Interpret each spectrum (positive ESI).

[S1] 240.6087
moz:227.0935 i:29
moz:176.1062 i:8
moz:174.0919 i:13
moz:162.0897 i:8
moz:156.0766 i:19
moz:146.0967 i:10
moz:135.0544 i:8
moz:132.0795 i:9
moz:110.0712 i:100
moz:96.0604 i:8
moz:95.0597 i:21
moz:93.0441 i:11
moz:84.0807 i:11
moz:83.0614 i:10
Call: No confident formula. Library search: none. Eluted at 1.8 min.

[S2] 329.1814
moz:269.1499 i:6 ion:C13H21N2O4+ (loss of CH4N2O)
moz:174.0954 i:7
moz:173.0914 i:100 ion:C7H13N2O3+ (loss of C7H12N2O2)
moz:157.0989 i:3
moz:156.0753 i:4
moz:153.1021 i:3
moz:142.0871 i:4
moz:130.0473 i:3
moz:129.1024 i:19 ion:C6H13N2O+
moz:127.0845 i:3
moz:110.0705 i:5 ion:C5H8N3+
moz:84.0800 i:6 ion:C5H10N+
moz:72.0815 i:5 ion:C4H10N+
moz:70.0654 i:19 ion:C4H8N+
Call: Ion C14H25N4O5+, likely [M+H]+ of C14H24N4O5; structure open. A better scan would help confirm this. Estimated probability 0.72. Eluted at 2.8 min.
Structure candidates for C14H24N4O5 [M+H]+, most likely first: CC(C)C(NC(=O)CN)C(=O)NCC(=O)N1CCCC1C(=O)O (in silico): 0.12; not listed: 0.88

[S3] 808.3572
moz:791.3473 i:17
moz:790.3475 i:45 ion:C32H52N7O16+ (loss of H2O)
moz:701.2982 i:21 ion:C29H45N6O14+ (loss of C3H9NO3)
moz:606.2800 i:22
moz:605.2766 i:68 ion:C24H41N6O12+
moz:517.2338 i:20
moz:516.2312 i:82
moz:462.2195 i:34
moz:445.1934 i:50 ion:C18H29N4O9+
moz:373.1725 i:22
moz:333.1775 i:26
moz:302.1344 i:100
moz:239.1032 i:26
moz:173.0922 i:82 ion:C7H13N2O3+
Call: Tentatively CC(=O)NC1C(O)OC(CO)C(O)C1OC(C)C(=O)NC(C)C(=O)NC(CCC(=O)NC(CCCC(N)C(=O)O)C(=O)NC(C)C(=O)NC(C)C(=O)O)C(=O)O or a related isomer (C32H53N7O17, [M+H]+). Likely class: Polypeptides. Estimated probability 0.63. Eluted at 2.8 min.
Structure candidates for C32H53N7O17 [M+H]+, most likely first: CC(=O)NC1C(O)OC(CO)C(O)C1OC(C)C(=O)NC(C)C(=O)NC(CCC(=O)NC(CCCC(N)C(=O)O)C(=O)NC(C)C(=O)NC(C)C(=O)O)C(=O)O: 0.63; not listed: 0.37

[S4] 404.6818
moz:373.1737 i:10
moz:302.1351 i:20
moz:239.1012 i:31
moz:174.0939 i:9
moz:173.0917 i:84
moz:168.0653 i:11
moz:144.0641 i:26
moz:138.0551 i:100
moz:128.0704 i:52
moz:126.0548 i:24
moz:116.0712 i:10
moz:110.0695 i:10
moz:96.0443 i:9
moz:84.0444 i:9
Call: Low-mass fragments fit 173.0917 C7H13N2O3+, 168.0653 C8H10NO3+, 138.0551 C7H8NO2+, 128.0704 C6H10NO2+, 126.0548 C6H8NO2+, 116.0712 C5H10NO2+, 96.0443 C5H6NO+, 84.0444 C4H6NO+. No confident formula. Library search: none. Eluted at 2.8 min.

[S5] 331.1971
moz:175.1082 i:13 ion:C7H15N2O3+ (loss of C7H12N2O2)
moz:173.0912 i:28 ion:C7H13N2O3+ (loss of C7H14N2O2)
moz:159.0917 i:5 ion:C10H11N2+ (loss of C4H16N2O5)
moz:157.0965 i:34 ion:C7H13N2O2+ (loss of C7H14N2O3)
moz:155.0804 i:5 ion:C7H11N2O2+ (loss of C7H16N2O3)
moz:141.1008 i:5
moz:132.0816 i:5
moz:130.1049 i:7
moz:129.1020 i:100 ion:C6H13N2O+
moz:127.0872 i:5 ion:C6H11N2O+
moz:116.0703 i:36 ion:C5H10NO2+
moz:86.0960 i:8 ion:C5H12N+
moz:84.0805 i:6 ion:C5H10N+
moz:72.0808 i:44 ion:C4H10N+
Call: Tentatively Asn-Val-Val, CC(C)C(NC(=O)C(NC(=O)C(N)CC(N)=O)C(C)C)C(=O)O or a related isomer (C14H26N4O5, [M+H]+). A better scan would help confirm this. Estimated probability 0.57. Eluted at 2.9 min.
Structure candidates for C14H26N4O5 [M+H]+, most likely first: Asn-Val-Val, CC(C)C(NC(=O)C(NC(=O)C(N)CC(N)=O)C(C)C)C(=O)O: 0.57; not listed: 0.43

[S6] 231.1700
moz:229.1534 i:7
moz:156.0751 i:4
moz:142.0863 i:5 ion:C7H12NO2+ (loss of C4H11NO)
moz:120.0794 i:5
moz:118.0862 i:4
moz:116.0697 i:45 ion:C5H10NO2+ (loss of C6H13NO)
moz:110.0704 i:7
moz:103.0537 i:3
moz:87.0984 i:4
moz:86.0960 i:100 ion:C5H12N+ (loss of C6H11NO3)
moz:84.0815 i:3
moz:72.0814 i:10 ion:C4H10N+ (loss of C7H13NO3)
moz:70.0651 i:18 ion:C4H8N+ (loss of C7H15NO3)
moz:69.0697 i:5 ion:C5H9+ (loss of C6H14N2O3)
Call: Tentatively H-Ile-Val-OH, CCC(C)C(N)C(=O)NC(C(=O)O)C(C)C or a related isomer (C11H22N2O3, [M+H]+). Estimated probability 0.58. Eluted at 2.9 min.
Structure candidates for C11H22N2O3 [M+H]+, most likely first: H-Ile-Val-OH, CCC(C)C(N)C(=O)NC(C(=O)O)C(C)C: 0.11; Leucylvaline, CC(C)CC(N)C(=O)NC(C(=O)O)C(C)C: 0.09; not listed: 0.80

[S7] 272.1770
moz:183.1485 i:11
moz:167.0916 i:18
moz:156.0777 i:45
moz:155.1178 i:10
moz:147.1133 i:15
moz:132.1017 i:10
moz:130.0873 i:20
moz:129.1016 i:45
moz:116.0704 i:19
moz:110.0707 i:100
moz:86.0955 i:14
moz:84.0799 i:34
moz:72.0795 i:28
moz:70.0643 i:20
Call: Low-mass fragments fit 155.1178 C8H15N2O+, 110.0707 C5H8N3+, 86.0955 C5H12N+, 84.0799 C5H10N+, 70.0643 C4H8N+. Commonly read as 110.0707 (histidine immonium), 84.0799 (lysine or pipecolate immonium), 70.0643 (proline immonium), though other structures fit. No confident formula. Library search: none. Eluted at 3.0 min.

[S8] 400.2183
moz:244.1301 i:16
moz:230.1130 i:28 ion:C9H16N3O4+ (loss of C8H14N2O2)
moz:187.1080 i:51 ion:C8H15N2O3+
moz:171.1126 i:10 ion:C8H15N2O2+
moz:157.0956 i:9
moz:156.0810 i:14 ion:C11H10N+
moz:155.0812 i:100 ion:C7H11N2O2+
moz:143.1179 i:22 ion:C7H15N2O+
moz:133.0597 i:9 ion:C4H9N2O3+
moz:129.1025 i:22 ion:C6H13N2O+
moz:127.0864 i:66 ion:C6H11N2O+
moz:110.0708 i:25 ion:C5H8N3+
moz:86.0959 i:16 ion:C5H12N+
moz:70.0652 i:34 ion:C4H8N+
Call: Ion C17H30N5O6+, likely [M+H]+ of C17H29N5O6; structure open. Estimated probability 0.81. Eluted at 3.0 min.
Structure candidates for C17H29N5O6 [M+H]+, most likely first: CC(NC(=O)C1CCCN1C(=O)CNC(=O)C(NC(=O)CN)C(C)C)C(=O)O (in silico): 0.15; not listed: 0.85

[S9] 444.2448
moz:190.0895 i:9
moz:189.0866 i:100 ion:C7H13N2O4+
moz:186.0871 i:5 ion:C7H12N3O3+
moz:183.1127 i:3
moz:171.1132 i:6 ion:C8H15N2O2+
moz:169.1332 i:4 ion:C9H17N2O+
moz:161.0930 i:5
moz:157.0968 i:11 ion:C7H13N2O2+
moz:143.1173 i:11 ion:C7H15N2O+
moz:129.1021 i:5 ion:C6H13N2O+
moz:129.0650 i:3
moz:86.0963 i:4
moz:86.0597 i:14 ion:C4H8NO+
moz:72.0809 i:6 ion:C4H10N+
Call: Ion C19H34N5O7+, likely [M+H]+ of C19H33N5O7; structure open. Estimated probability 0.78. Eluted at 3.0 min.

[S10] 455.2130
moz:322.1389 i:6 ion:C15H20N3O5+ (loss of C5H11NO3)
moz:294.1446 i:12 ion:C14H20N3O4+ (loss of C6H11NO4)
moz:237.1232 i:9 ion:C12H17N2O3+
moz:232.1446 i:4 ion:C13H18N3O+
moz:230.1131 i:6 ion:C9H16N3O4+
moz:224.0735 i:13
moz:223.0707 i:100 ion:C10H11N2O4+
moz:196.0804 i:8
moz:195.0760 i:65 ion:C9H11N2O3+
moz:173.0919 i:5 ion:C7H13N2O3+
moz:129.1018 i:5 ion:C6H13N2O+
moz:120.0807 i:5 ion:C8H10N+
moz:116.0707 i:14 ion:C5H10NO2+
moz:110.0706 i:6 ion:C5H8N3+
Call: Ion formula probably C20H31N4O8+. The call may need more than this one scan. Estimated probability 0.65. Eluted at 3.0 min.

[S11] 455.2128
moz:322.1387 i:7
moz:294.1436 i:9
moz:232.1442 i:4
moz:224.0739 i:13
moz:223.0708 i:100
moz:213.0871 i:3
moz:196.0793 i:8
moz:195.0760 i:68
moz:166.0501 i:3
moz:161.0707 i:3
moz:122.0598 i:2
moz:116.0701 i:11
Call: Low-mass fragments fit 116.0701 C5H10NO2+. Formula candidates: C20H31N4O8+ (97% of fragment height). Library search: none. Eluted at 3.1 min.

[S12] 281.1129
moz:166.0856 i:7 ion:C9H12NO2+ (loss of C4H5NO3)
moz:164.0939 i:19 ion:C9H12N2O+•
moz:160.0825 i:8
moz:156.0786 i:6
moz:136.0793 i:9
moz:129.1024 i:8 ion:C6H13N2O+ (loss of C7H4O4)
moz:121.0832 i:10
moz:120.0803 i:100 ion:C8H10N+ (loss of C5H7NO5)
moz:110.0708 i:30
moz:103.0529 i:9
moz:86.0970 i:18 ion:C5H12N+ (loss of C8H5NO5)
moz:84.0768 i:7
moz:72.0801 i:6 ion:C4H10N+
moz:70.0653 i:7 ion:C4H8N+
Call: Ion formula probably C13H17N2O5+. Likely class: Carboxylic acids and derivatives. Estimated probability 0.66. Eluted at 3.1 min.
Structure candidates for C13H16N2O5 [M+H]+, most likely first: H-phe-asp-oh, NC(Cc1ccccc1)C(=O)NC(CC(=O)O)C(=O)O: 0.34; Asp-Phe, NC(CC(=O)O)C(=O)NC(Cc1ccccc1)C(=O)O: 0.19; not listed: 0.47

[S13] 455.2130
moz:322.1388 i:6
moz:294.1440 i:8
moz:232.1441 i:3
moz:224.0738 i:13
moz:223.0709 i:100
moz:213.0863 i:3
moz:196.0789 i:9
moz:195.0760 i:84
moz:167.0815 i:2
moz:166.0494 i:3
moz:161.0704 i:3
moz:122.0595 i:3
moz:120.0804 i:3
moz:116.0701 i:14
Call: Low-mass fragments fit 116.0701 C5H10NO2+. Formula candidates: C20H31N4O8+ (92% of fragment height). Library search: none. Eluted at 3.1 min.

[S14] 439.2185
moz:230.1133 i:19 ion:C9H16N3O4+
moz:223.1079 i:40 ion:C11H15N2O3+
moz:223.0708 i:59 ion:C10H11N2O4+
moz:214.1172 i:17 ion:C9H16N3O3+
moz:195.0759 i:71 ion:C9H11N2O3+
moz:157.0968 i:37 ion:C7H13N2O2+
moz:156.0760 i:51 ion:C6H10N3O2+
moz:136.0752 i:100 ion:C8H10NO+
moz:129.1010 i:45
moz:120.0789 i:26
moz:116.0707 i:26 ion:C5H10NO2+
moz:110.0702 i:54 ion:C5H8N3+
moz:86.0961 i:24 ion:C5H12N+
moz:70.0644 i:19 ion:C4H8N+
Call: Ion C20H31N4O7+, likely [M+H]+ of C20H30N4O7; structure open. A better scan would help confirm this. Estimated probability 0.93. Eluted at 3.1 min.
Structure candidates for C20H30N4O7 [M+H]+, most likely first: CC(C)CC(N)C(=O)NC(CO)C(=O)NC(Cc1ccc(O)cc1)C(=O)NCC(=O)O (in silico): 0.10; CCC(C)C(N)C(=O)NC(CO)C(=O)NC(Cc1ccc(O)cc1)C(=O)NCC(=O)O (in silico): 0.05; not listed: 0.85

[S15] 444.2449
moz:285.1916 i:12 ion:C13H25N4O3+ (loss of C6H9NO4)
moz:230.1126 i:18 ion:C9H16N3O4+
moz:221.1276 i:12 ion:C12H17N2O2+
moz:214.1187 i:57 ion:C9H16N3O3+
moz:186.1215 i:13
moz:157.0972 i:67 ion:C7H13N2O2+
moz:156.0770 i:31 ion:C6H10N3O2+
moz:155.0813 i:12 ion:C7H11N2O2+
moz:136.0742 i:14 ion:C6H8N4+•
moz:132.0651 i:38 ion:C5H10NO3+
moz:129.1016 i:100 ion:C6H13N2O+
moz:110.0706 i:26 ion:C5H8N3+
moz:86.0961 i:11 ion:C5H12N+
moz:72.0809 i:13 ion:C4H10N+
Call: Ion C19H34N5O7+, likely [M+H]+ of C19H33N5O7; structure open. Estimated probability 0.82. Eluted at 3.1 min.
Structure candidates for C19H33N5O7 [M+H]+, most likely first: CC(C)C(NC(=O)CN)C(=O)NCC(=O)NC(C(=O)N1CC(O)CC1C(=O)O)C(C)C (in silico): 0.15; not listed: 0.85

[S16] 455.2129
moz:322.1390 i:6 ion:C15H20N3O5+ (loss of C5H11NO3)
moz:294.1443 i:11 ion:C14H20N3O4+ (loss of C6H11NO4)
moz:281.1129 i:17 ion:C13H17N2O5+ (loss of C7H14N2O3)
moz:235.1074 i:20 ion:C12H15N2O3+
moz:224.0740 i:14
moz:223.0707 i:100 ion:C10H11N2O4+
moz:196.0790 i:9
moz:195.0761 i:83 ion:C9H11N2O3+
moz:173.0555 i:14 ion:C6H9N2O4+
moz:167.0852 i:5 ion:C13H11+
moz:166.0856 i:24 ion:C9H12NO2+
moz:145.0603 i:10 ion:C5H9N2O3+
moz:120.0802 i:32 ion:C8H10N+
moz:116.0697 i:14 ion:C5H10NO2+
Call: Ion formula probably C20H31N4O8+. The call may need more than this one scan. Estimated probability 0.54. Eluted at 3.1 min.

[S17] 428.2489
moz:243.1329 i:21 ion:C11H19N2O4+ (loss of C8H15N3O2)
moz:229.1536 i:31 ion:C11H21N2O3+ (loss of C8H13N3O3)
moz:215.1393 i:62 ion:C10H19N2O3+
moz:212.1041 i:20 ion:C11H16O4+•
moz:187.1071 i:23 ion:C8H15N2O3+
moz:173.0918 i:100 ion:C7H13N2O3+
moz:157.0962 i:25 ion:C7H13N2O2+
moz:155.0815 i:65 ion:C7H11N2O2+
moz:136.0750 i:29 ion:C8H10NO+
moz:129.1011 i:47
moz:128.0692 i:20
moz:116.0699 i:61 ion:C5H10NO2+
moz:86.0961 i:49 ion:C5H12N+
moz:70.0652 i:40 ion:C4H8N+
Call: Ion C19H34N5O6+, likely [M+H]+ of C19H33N5O6; structure open. Likely class: Polypeptides. A better scan would help confirm this. Estimated probability 0.87. Eluted at 3.2 min.

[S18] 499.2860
moz:400.2177 i:25 ion:C17H30N5O6+ (loss of C5H9NO)
moz:382.2066 i:24 ion:C17H28N5O5+ (loss of C5H11NO2)
moz:354.2119 i:31 ion:C16H28N5O4+ (loss of C6H11NO3)
moz:343.1971 i:77 ion:C15H27N4O5+ (loss of C7H12N2O2)
moz:283.1394 i:45 ion:C12H19N4O4+
moz:255.1448 i:41 ion:C11H19N4O3+
moz:229.1533 i:18
moz:228.1342 i:29 ion:C10H18N3O3+
moz:226.1182 i:54 ion:C10H16N3O3+
moz:212.1028 i:47 ion:C9H14N3O3+
moz:173.0915 i:33 ion:C7H13N2O3+
moz:155.0813 i:100 ion:C7H11N2O2+
moz:127.0860 i:35 ion:C6H11N2O+
moz:70.0648 i:21 ion:C4H8N+
Call: Ion C22H39N6O7+, likely [M+H]+ of C22H38N6O7; structure open. A better scan would help confirm this. Estimated probability 0.74. Eluted at 3.2 min.

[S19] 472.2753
moz:357.2121 i:25 ion:C16H29N4O5+ (loss of C5H9NO2)
moz:256.1645 i:39 ion:C12H22N3O3+
moz:227.1021 i:14 ion:C10H15N2O4+
moz:217.1176 i:58 ion:C9H17N2O4+
moz:211.1433 i:14 ion:C11H19N2O2+
moz:201.1230 i:61 ion:C9H17N2O3+
moz:187.1073 i:100 ion:C8H15N2O3+
moz:173.1279 i:21 ion:C8H17N2O2+
moz:159.1121 i:51 ion:C7H15N2O2+
moz:157.0970 i:74 ion:C7H13N2O2+
moz:129.1018 i:84 ion:C6H13N2O+
moz:116.0704 i:67 ion:C5H10NO2+
moz:72.0803 i:32 ion:C4H10N+
moz:70.0651 i:11 ion:C4H8N+
Call: Ion formula probably C21H38N5O7+. Estimated probability 0.69. Eluted at 3.2 min.
Structure candidates for C21H37N5O7 [M+H]+, most likely first: CC(C)C(NC(=O)CN)C(=O)NC(C(=O)NC(C(=O)N1CCCC1C(=O)O)C(C)O)C(C)C (in silico): 0.12; not listed: 0.88

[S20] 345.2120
moz:201.1247 i:21
moz:200.1395 i:30 ion:C9H18N3O2+ (loss of C6H11NO3)
moz:189.1231 i:40 ion:C8H17N2O3+ (loss of C7H12N2O2)
moz:183.1122 i:25 ion:C9H15N2O2+ (loss of C6H14N2O3)
moz:157.0960 i:34 ion:C7H13N2O2+ (loss of C8H16N2O3)
moz:155.1171 i:25 ion:C8H15N2O+ (loss of C7H14N2O4)
moz:143.1178 i:37 ion:C7H15N2O+
moz:141.1014 i:27 ion:C7H13N2O+
moz:132.1012 i:77 ion:C6H14NO2+
moz:129.1017 i:59 ion:C6H13N2O+
moz:116.0696 i:24 ion:C5H10NO2+
moz:110.0706 i:25 ion:C5H8N3+
moz:86.0966 i:100 ion:C5H12N+
moz:72.0805 i:33 ion:C4H10N+
Call: Ion C15H29N4O5+, likely [M+H]+ of C15H28N4O5; structure open. A better scan would help confirm this. Estimated probability 0.82. Eluted at 3.3 min.
Structure candidates for C15H28N4O5 [M+H]+, most likely first: Asn-Val-Leu, CC(C)CC(NC(=O)C(NC(=O)C(N)CC(N)=O)C(C)C)C(=O)O: 0.15; Asn-Val-Ile, CCC(C)C(NC(=O)C(NC(=O)C(N)CC(N)=O)C(C)C)C(=O)O: 0.04; not listed: 0.81

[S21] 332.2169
moz:235.1173 i:11
moz:187.1432 i:28 ion:C9H19N2O2+ (loss of C6H11NO3)
moz:174.1298 i:10
moz:173.1279 i:100 ion:C8H17N2O2+ (loss of C7H13NO3)
moz:156.0756 i:42 ion:C6H10N3O2+ (loss of C9H20O3)
moz:136.0750 i:30 ion:C8H10NO+ (loss of C7H20N2O4)
moz:129.1025 i:9 ion:C6H13N2O+
moz:128.1067 i:22 ion:C7H14NO+
moz:120.0800 i:19 ion:C8H10N+
moz:110.0705 i:28 ion:C5H8N3+
moz:101.0702 i:21 ion:C4H9N2O+
moz:86.0956 i:12 ion:C5H12N+
moz:74.0602 i:11 ion:C3H8NO+
moz:72.0803 i:12 ion:C4H10N+
Call: Ion C15H30N3O5+, likely [M+H]+ of C15H29N3O5; structure open. Estimated probability 0.95. Eluted at 3.3 min.
Structure candidates for C15H29N3O5 [M+H]+, most likely first: Thr-Val-Ile, CCC(C)C(NC(=O)C(NC(=O)C(N)C(C)O)C(C)C)C(=O)O: 0.19; Thr-Val-Leu, CC(C)CC(NC(=O)C(NC(=O)C(N)C(C)O)C(C)C)C(=O)O: 0.17; not listed: 0.64

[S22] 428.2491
moz:285.1912 i:15 ion:C13H25N4O3+ (loss of C6H9NO3)
moz:267.1804 i:9
moz:215.1205 i:6
moz:214.1183 i:53 ion:C9H16N3O3+
moz:213.1226 i:12 ion:C10H17N2O3+
moz:183.1481 i:7 ion:C10H19N2O+
moz:158.0997 i:7
moz:157.0964 i:67 ion:C7H13N2O2+
moz:130.1053 i:6
moz:129.1017 i:100 ion:C6H13N2O+
moz:116.0701 i:24 ion:C5H10NO2+
moz:86.0957 i:6 ion:C5H12N+
moz:72.0805 i:11 ion:C4H10N+
moz:70.0648 i:6 ion:C4H8N+
Call: Tentatively CC(C)C(NC(=O)CN)C(=O)NCC(=O)NC(C(=O)N1CCCC1C(=O)O)C(C)C or a related isomer (C19H33N5O6, [M+H]+). Estimated probability 0.61. Eluted at 3.3 min.
Structure candidates for C19H33N5O6 [M+H]+, most likely first: CC(C)C(NC(=O)CN)C(=O)NCC(=O)NC(C(=O)N1CCCC1C(=O)O)C(C)C: 0.61; not listed: 0.39

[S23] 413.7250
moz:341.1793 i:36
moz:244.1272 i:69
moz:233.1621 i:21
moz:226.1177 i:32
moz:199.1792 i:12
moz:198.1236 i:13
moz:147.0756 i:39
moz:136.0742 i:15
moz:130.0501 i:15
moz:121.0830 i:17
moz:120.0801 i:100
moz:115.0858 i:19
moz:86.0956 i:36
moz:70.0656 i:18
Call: Low-mass fragments fit 147.0756 C5H11N2O3+, 130.0501 C5H8NO3+, 120.0801 C8H10N+, 115.0858 C5H11N2O+, 86.0956 C5H12N+, 70.0656 C4H8N+. Commonly read as 120.0801 (phenylalanine immonium), 86.0956 (leucine or isoleucine immonium), 70.0656 (proline immonium), though other structures fit. No confident formula. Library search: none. Eluted at 3.6 min.

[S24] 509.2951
moz:295.1638 i:12 ion:C15H23N2O4+
moz:249.1631 i:9 ion:C19H21+
moz:215.1384 i:25 ion:C10H19N2O3+
moz:187.1430 i:100 ion:C9H19N2O2+
moz:187.1055 i:17
moz:173.0899 i:12
moz:155.0799 i:13
moz:143.1160 i:10
moz:136.0748 i:28 ion:C8H10NO+
moz:129.1012 i:17 ion:C6H13N2O+
moz:120.0799 i:29 ion:C8H10N+
moz:116.0709 i:11 ion:C5H10NO2+
moz:110.0708 i:12 ion:C5H8N3+
moz:86.0962 i:41 ion:C5H12N+
Call: Ion C25H41N4O7+, likely [M+H]+ of C25H40N4O7; structure open. Estimated probability 0.83. Eluted at 3.6 min.

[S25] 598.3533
moz:483.2914 i:50 ion:C22H39N6O6+ (loss of C5H9NO2)
moz:455.2957 i:100 ion:C21H39N6O5+ (loss of C6H9NO3)
moz:384.2229 i:72 ion:C17H30N5O5+
moz:370.2068 i:32 ion:C16H28N5O5+
moz:356.2280 i:47
moz:342.2127 i:39
moz:327.2006 i:35
moz:313.1861 i:30
moz:285.1905 i:31
moz:271.1395 i:63
moz:225.1588 i:54 ion:C12H21N2O2+
moz:214.1177 i:43 ion:C9H16N3O3+
moz:173.0910 i:51 ion:C7H13N2O3+
moz:157.0964 i:45 ion:C7H13N2O2+
Call: Ion C27H48N7O8+, likely [M+H]+ of C27H47N7O8; structure open. Estimated probability 0.79. Eluted at 3.7 min.

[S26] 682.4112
moz:471.2615 i:16
moz:470.2569 i:51 ion:C16H36N7O9+
moz:466.2986 i:25
moz:254.1491 i:77 ion:C12H20N3O3+
moz:226.1541 i:31 ion:C11H20N3O2+
moz:217.1181 i:100 ion:C9H17N2O4+
moz:189.0864 i:22 ion:C7H13N2O4+
moz:173.0923 i:18 ion:C7H13N2O3+
moz:155.0805 i:58 ion:C7H11N2O2+
moz:147.0762 i:19 ion:C5H11N2O3+
moz:136.0753 i:20 ion:C8H10NO+
moz:129.1019 i:17 ion:C6H13N2O+
moz:120.0792 i:19
moz:86.0954 i:20 ion:C5H12N+
Call: Ion formula probably C32H56N7O9+. Estimated probability 0.65. Eluted at 3.7 min.

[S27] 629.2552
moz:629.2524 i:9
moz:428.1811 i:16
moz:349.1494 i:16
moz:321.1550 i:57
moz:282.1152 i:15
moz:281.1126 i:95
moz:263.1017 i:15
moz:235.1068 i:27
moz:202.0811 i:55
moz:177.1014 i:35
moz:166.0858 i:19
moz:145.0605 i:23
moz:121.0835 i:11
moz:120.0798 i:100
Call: Low-mass fragments fit 145.0605 C5H9N2O3+, 120.0798 C8H10N+. Commonly read as 120.0798 (phenylalanine immonium), though other structures fit. Formula candidates: C29H37N6O10+ (94% of fragment height). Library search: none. Eluted at 3.9 min.

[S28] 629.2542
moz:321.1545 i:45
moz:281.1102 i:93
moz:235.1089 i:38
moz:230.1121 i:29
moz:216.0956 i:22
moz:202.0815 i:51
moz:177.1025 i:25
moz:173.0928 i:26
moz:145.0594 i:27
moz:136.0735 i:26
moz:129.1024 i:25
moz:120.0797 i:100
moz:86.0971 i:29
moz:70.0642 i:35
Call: Low-mass fragments fit 129.1024 C6H13N2O+, 70.0642 C4H8N+. Commonly read as 70.0642 (proline immonium), though other structures fit. No confident formula. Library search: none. Eluted at 3.9 min.

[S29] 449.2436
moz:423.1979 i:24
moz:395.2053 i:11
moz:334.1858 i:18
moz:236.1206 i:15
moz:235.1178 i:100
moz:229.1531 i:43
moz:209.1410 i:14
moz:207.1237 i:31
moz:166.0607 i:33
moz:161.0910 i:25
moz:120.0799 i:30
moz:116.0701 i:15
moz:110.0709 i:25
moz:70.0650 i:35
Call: Reads as magnesium adduct ion (MgC17H37N4O8+). Estimated probability 0.81. Eluted at 4.0 min.

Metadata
Species: Acinonyx jubatus
Mass spectrometer: maXis
Preparation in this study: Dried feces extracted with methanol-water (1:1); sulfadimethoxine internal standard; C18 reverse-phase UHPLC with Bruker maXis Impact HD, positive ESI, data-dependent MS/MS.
Sample: treatment: diet change to new meat diet; method: C18 positive ESI maXis; time: Pre-transition; material: feces; health: healthy
Data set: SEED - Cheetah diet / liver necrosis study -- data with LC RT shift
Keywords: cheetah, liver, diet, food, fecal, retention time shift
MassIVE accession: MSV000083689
